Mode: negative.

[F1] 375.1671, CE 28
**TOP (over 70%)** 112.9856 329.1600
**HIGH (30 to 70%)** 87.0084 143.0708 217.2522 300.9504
Best ion formula, uncertain: C17H27O9-. A better scan would help confirm this. The spectrum may be mixed. It comes off at 13.6 min.
Fragment ions: 87.0084 = C3H3O3-; 143.0708 = C7H11O3-; 329.1600 = C16H25O7- loss of CH2O2

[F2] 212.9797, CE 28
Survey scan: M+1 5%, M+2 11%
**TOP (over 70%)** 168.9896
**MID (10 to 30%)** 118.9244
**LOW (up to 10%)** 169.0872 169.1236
[M-H]- of C4HF7O2; best candidate, uncertain: PFBA, O=C(O)C(F)(F)C(F)(F)C(F)(F)F. It comes off at 13.7 min.
Chance of each structure for C4HF7O2 [M-H]-: PFBA, O=C(O)C(F)(F)C(F)(F)C(F)(F)F, p=0.57; not listed, p=0.43
Fragment ions: 168.9896 = C3F7- loss of CO2

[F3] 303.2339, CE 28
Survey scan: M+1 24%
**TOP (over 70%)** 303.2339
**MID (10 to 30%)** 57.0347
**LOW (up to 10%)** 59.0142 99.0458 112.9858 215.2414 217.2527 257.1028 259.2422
The ion is C20H31O2-. A better scan would help confirm this. It comes off at 13.6 min.

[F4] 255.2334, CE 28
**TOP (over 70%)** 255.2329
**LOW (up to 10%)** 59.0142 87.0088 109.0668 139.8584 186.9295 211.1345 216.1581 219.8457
Best ion formula, uncertain: C16H31O2-. May be an in-source fragment. The spectrum may be mixed. It comes off at 13.6 min.

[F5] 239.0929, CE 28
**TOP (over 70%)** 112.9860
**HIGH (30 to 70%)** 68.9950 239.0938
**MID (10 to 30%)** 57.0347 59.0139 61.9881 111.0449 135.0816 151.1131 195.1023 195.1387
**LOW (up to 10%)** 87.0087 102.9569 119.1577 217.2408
The ion is C12H15O5-. This ion alone may not settle the call. Some main peaks are unassigned, so the spectrum may be mixed. The spectrum may be mixed. It comes off at 13.6 min.

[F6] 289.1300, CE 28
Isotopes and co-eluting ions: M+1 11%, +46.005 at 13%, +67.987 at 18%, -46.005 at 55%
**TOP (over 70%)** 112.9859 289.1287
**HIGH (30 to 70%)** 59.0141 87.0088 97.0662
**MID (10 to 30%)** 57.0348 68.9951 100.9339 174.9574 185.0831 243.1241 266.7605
Best ion formula, uncertain: C13H21O7-. This ion alone may not settle the call. It comes off at 13.7 min.
Fragment ions: 57.0348 = C3H5O-; 59.0141 = C2H3O2-; 87.0088 = C3H3O3-; 97.0662 = C6H9O- loss of C7H12O6; 185.0831 = C9H13O4- loss of C4H8O3; 243.1241 = C12H19O5- loss of CH2O2; 289.1287 = precursor

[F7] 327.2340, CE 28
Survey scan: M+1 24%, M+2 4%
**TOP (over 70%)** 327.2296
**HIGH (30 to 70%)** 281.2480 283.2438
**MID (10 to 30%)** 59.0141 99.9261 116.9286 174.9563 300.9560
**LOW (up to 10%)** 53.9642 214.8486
Precursor loses CO2 to 283.2438. Fragments with one fitting formula: 59.0141 C2H3O2-. It comes off at 13.6 min.

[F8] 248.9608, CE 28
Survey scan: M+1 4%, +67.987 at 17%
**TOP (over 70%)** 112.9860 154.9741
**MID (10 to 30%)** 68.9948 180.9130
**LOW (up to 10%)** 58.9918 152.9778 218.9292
Likely inorganic or metal-containing ion. It comes off at 13.6 min.

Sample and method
Source: Mus musculus
MS platform: Thermo Q Exactive HF hybrid Orbitrap
Material: liver
Medium: standard chow diet
Data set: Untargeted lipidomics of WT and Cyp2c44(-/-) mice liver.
